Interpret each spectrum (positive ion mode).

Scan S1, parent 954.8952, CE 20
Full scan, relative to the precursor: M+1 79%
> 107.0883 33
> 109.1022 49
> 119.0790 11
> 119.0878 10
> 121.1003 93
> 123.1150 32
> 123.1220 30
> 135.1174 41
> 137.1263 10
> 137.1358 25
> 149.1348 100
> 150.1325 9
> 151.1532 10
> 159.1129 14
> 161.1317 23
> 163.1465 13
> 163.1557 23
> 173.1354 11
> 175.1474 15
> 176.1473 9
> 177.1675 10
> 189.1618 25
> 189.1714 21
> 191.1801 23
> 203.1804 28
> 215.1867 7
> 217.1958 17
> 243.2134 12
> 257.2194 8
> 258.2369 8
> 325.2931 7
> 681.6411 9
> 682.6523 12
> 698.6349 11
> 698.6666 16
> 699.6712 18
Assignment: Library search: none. Formula: undetermined. By mass alone: 163.1557 C6H19N4O+, 135.1174 C10H15+, 109.1022 C8H13+. It comes off at 658 s.

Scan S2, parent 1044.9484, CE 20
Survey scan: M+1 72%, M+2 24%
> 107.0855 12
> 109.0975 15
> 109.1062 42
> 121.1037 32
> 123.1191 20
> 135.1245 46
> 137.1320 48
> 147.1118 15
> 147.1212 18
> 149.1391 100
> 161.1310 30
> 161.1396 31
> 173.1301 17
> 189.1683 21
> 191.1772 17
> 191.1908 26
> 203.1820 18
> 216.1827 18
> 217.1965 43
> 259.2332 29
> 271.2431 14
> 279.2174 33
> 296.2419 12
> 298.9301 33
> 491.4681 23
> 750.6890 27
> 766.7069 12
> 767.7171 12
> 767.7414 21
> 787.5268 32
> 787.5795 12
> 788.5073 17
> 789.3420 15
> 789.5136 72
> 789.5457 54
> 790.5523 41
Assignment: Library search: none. Formula: undetermined. By mass alone: 161.1396 C6H17N4O+, 149.1391 C5H17N4O+, 147.1118 C6H15N2O2+, 137.1320 C10H17+, 107.0855 C8H11+. It comes off at 657 s.

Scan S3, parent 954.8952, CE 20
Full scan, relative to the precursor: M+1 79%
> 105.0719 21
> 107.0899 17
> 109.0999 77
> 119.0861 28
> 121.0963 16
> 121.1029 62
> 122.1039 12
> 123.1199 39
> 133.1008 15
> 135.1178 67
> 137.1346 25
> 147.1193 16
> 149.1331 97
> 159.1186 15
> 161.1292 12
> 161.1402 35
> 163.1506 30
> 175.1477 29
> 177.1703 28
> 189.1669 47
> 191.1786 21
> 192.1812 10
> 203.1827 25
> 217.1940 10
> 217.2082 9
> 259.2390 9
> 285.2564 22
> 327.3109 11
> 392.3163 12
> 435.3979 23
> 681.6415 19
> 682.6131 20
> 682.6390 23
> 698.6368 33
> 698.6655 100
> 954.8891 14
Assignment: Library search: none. Formula: undetermined. By mass alone: 161.1402 C6H17N4O+, 149.1331 C11H17+, 135.1178 C10H15+, 133.1008 C10H13+, 119.0861 C9H11+. It comes off at 658 s.

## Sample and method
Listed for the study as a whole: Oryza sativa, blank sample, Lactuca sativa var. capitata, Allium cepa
MS platform: Waters Xevo G2 Q-Tof
Sample metadata: organism: Ricinus communis; growth med: soil (promix and vermiculite); tissue: leaf, stem
Project: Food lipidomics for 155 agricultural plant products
